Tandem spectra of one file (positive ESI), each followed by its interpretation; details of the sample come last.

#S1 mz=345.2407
- ++ [5–30 %]: 55.0526 [C4H7+], 95.0817, 105.0669, 131.0853 [C10H11+], 137.1301 [C10H17+], 143.0888, 170.1051, 177.1626 [C13H21+], 187.1445, 189.1738, 201.1630 [C15H21+], 211.1527, 285.2424
- +++ [> 30 %]: 69.0684 [C5H9+], 81.0689 [C6H9+], 93.0696 [C7H9+], 107.0831 [C8H11+], 109.0640 [C7H9O+], 109.1008 [C8H13+], 119.0843 [C9H11+], 121.1000 [C9H13+], 133.0966, 135.1150 [C10H15+], 145.1012 [C11H13+], 156.0936, 157.1022, 159.1179, 171.1156 [C13H15+], 173.1296 [C13H17+], 175.1495, 183.1173 [C14H15+], 185.1263, 189.1617 [C14H21+], 197.1359, 257.1654, 285.2234
Ion formula C22H33O3+; adduct and structure open. Confidence 0.98. tR 0.9 min.

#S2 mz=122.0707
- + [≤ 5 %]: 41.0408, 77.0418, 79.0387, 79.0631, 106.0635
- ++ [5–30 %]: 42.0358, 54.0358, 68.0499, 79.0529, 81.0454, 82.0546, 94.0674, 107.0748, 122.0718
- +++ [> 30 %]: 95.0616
Fragments with one fitting formula: 95.0616 C5H7N2+, 81.0454 C4H5N2+, 68.0499 C4H6N+. Candidate ion formulas, none certain: C6H8N3+, score 0.43. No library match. tR 0.9 min.

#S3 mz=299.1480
- + [≤ 5 %]: 45.0335, 53.0371, 55.0192, 57.0336 [C3H5O+], 61.0322, 69.0684, 71.0445, 73.0286, 75.0450, 79.0550, 91.0487, 91.0574, 95.0840, 103.0383, 122.0710, 130.9341, 185.0771
- ++ [5–30 %]: 83.0485 [C5H7O+], 85.0284 [C4H5O2+], 99.0429 [C5H7O2+], 111.0420 [C6H7O2+], 119.0822, 129.0517, 147.0628 [C6H11O4+], 250.9876, 267.0193, 283.0491
- +++ [> 30 %]: 69.0322 [C4H5O+], 107.0843 [C8H11+], 135.0798 [C9H11O+]
Likely formula C15H22O6 ([M+H]+, ion C15H23O6+). Confidence 0.89. tR 0.9 min.
Structure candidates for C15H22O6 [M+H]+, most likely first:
Cc1ccc(C2OC(CO)C(O)C(C(O)CO)O2)cc1C, p=0.11
none of these, p=0.89

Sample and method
Preparation in this study: UPLC-QTOF-MS of vinegar, positive mode.
Study design: Metabolites in vinegar were profiled by UPLC-QTOF-MS.
Run details: method: positive mode UPLC-QTOF; run type: pooled QC
Project: Analysis of metabolites in vinegar using UPLC-Qtof-MS
Tags: vinegar
